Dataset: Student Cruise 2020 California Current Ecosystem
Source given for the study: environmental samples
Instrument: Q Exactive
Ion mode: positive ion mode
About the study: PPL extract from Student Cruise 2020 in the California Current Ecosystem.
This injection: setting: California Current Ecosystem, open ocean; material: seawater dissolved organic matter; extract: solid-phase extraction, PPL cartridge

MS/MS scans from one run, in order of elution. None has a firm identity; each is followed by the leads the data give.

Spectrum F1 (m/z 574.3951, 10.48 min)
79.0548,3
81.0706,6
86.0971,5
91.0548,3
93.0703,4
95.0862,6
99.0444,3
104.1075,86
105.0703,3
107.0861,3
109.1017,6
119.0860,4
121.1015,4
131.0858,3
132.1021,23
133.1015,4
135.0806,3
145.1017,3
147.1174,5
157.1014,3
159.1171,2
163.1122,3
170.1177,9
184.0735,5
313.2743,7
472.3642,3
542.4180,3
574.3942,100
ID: Candidate ion formulas, none certain: C30H56NO9+ (score 0.80, explains 100%). Under C30H56NO9+: fragments: 313.2743 C19H37O3+, 170.1177 C9H16NO2+, 147.1174 C11H15+, 133.1015 C10H13+, 121.1015 C9H13+, 119.0860 C9H11+, 109.1017 C8H13+, 107.0861 C8H11+, 95.0862 C7H11+, 93.0703 C7H9+, 81.0706 C6H9+. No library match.

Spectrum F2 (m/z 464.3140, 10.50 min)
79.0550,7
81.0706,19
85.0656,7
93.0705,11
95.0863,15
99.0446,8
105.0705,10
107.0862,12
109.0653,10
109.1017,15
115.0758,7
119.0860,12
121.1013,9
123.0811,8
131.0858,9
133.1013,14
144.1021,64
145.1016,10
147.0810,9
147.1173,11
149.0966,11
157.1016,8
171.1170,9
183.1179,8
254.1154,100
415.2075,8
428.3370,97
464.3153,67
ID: Low-mass fragments fit 171.1170 C13H15+, 157.1016 C12H13+, 149.0966 C10H13O+, 147.1173 C11H15+, 145.1016 C11H13+, 144.1021 C7H14NO2+, 133.1013 C10H13+, 131.0858 C10H11+, 123.0811 C8H11O+, 121.1013 C9H13+, 119.0860 C9H11+, 115.0758 C6H11O2+, 109.1017 C8H13+, 109.0653 C7H9O+, 107.0862 C8H11+, 105.0705 C8H9+, 99.0446 C5H7O2+, 95.0863 C7H11+, 93.0705 C7H9+, 85.0656 C5H9O+, 81.0706 C6H9+, 79.0550 C6H7+. No confident formula. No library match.

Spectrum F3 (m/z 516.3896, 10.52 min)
81.0706,1
86.0971,4
95.0860,1
104.1075,100 [C5H14NO+]
107.0859,1
132.1021,20 [C6H14NO2+]
516.3903,90 [precursor]
ID: Tentatively LDGCC 18:1, CCCCCCCCC=CCCCCCCCC(=O)OCC(O)COC(OCC[N+](C)(C)C)C(=O)[O-] or a related isomer (C28H53NO7, [M+H]+).
Possible structures for C28H53NO7 [M+H]+ (probability): LDGCC 18:1, CCCCCCCCC=CCCCCCCCC(=O)OCC(O)COC(OCC[N+](C)(C)C)C(=O)[O-], p=0.63; none of these, p=0.37

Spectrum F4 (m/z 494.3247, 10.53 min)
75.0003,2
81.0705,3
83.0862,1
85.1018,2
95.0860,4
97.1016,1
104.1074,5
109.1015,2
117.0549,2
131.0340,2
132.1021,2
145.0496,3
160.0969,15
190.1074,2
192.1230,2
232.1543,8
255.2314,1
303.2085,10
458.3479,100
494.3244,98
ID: Low-mass fragments fit 160.0969 C7H14NO3+, 104.1074 C5H14NO+. No confident formula. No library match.

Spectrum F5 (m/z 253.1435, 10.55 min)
81.0704,27 [C6H9+]
83.0861,13 [C6H11+]
93.0704,15 [C7H9+]
95.0861,27 [C7H11+]
105.0704,14 [C8H9+]
109.1017,18 [C8H13+]
119.0860,18 [C9H11+]
121.1014,15 [C9H13+]
123.1168,11 [C9H15+]
133.1015,24 [C10H13+]
137.0597,43 [C8H9O2+]
137.0964,13 [C9H13O+]
147.1171,14 [C11H15+]
153.0550,15 [C8H9O3+]
161.0967,11 [C11H13O+ (C3H8O3 lost)]
165.0543,25 [C9H9O3+ (C5H12O lost)]
165.1277,11 [C11H17O+ (C3H4O3 lost)]
169.1019,14 [C13H13+ (CH8O4 lost)]
183.1169,15
193.1223,100 [C12H17O2+ (C2H4O2 lost)]
193.1591,12
195.1747,17
197.0809,31 [C10H13O4+ (C4H8 lost)]
209.1330,30
211.1481,25
221.1174,92 [C13H17O3+ (CH4O lost)]
235.1482,15
238.1359,14
ID: Ion C14H21O4+, likely [M+H]+ of C14H20O4; structure open. A better scan would help confirm this.

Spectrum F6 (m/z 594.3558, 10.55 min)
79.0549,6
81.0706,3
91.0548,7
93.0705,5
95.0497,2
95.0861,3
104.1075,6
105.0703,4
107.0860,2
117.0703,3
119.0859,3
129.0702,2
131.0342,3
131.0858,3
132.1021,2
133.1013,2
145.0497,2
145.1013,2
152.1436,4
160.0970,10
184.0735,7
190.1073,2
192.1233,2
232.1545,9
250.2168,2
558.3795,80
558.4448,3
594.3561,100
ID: Low-mass fragments fit 160.0970 C7H14NO3+, 105.0703 C8H9+, 104.1075 C5H14NO+, 93.0705 C7H9+, 91.0548 C7H7+, 79.0549 C6H7+. No confident formula. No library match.

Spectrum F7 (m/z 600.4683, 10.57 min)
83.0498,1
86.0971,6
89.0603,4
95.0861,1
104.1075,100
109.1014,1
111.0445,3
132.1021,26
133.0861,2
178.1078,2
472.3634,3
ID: Tentative composition C30H66NO10+.

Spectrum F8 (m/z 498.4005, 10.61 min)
76.9974,3
79.0549,4
81.0706,3
83.0862,6 [C6H11+]
89.0603,7 [C4H9O2+]
93.0703,3
97.1017,26 [C7H13+]
107.0859,12 [C8H11+]
109.1017,3
111.0810,2
117.0700,1
125.0964,40 [C8H13O+]
126.0998,2
133.0861,5 [C6H13O3+]
135.0805,10 [C9H11O+]
153.0911,10 [C9H13O2+]
157.1221,3
171.1020,4 [C9H15O3+]
185.1176,3
189.1127,1
203.1279,25 [C10H19O4+]
204.1320,1
247.0911,9
277.1205,5
278.1237,5
279.1173,100
449.2127,7
460.3493,1
ID: Ion C25H56NO8+, likely [M+NH4]+ of C25H52O8; structure open. Class: Organooxygen compounds. A better scan would help confirm this.
Possible structures for C25H52O8 [M+NH4]+ (probability): CCCCCCCCCCCOCCOCCOCCOCCOCCOCCOCCO, p=0.30; none of these, p=0.70
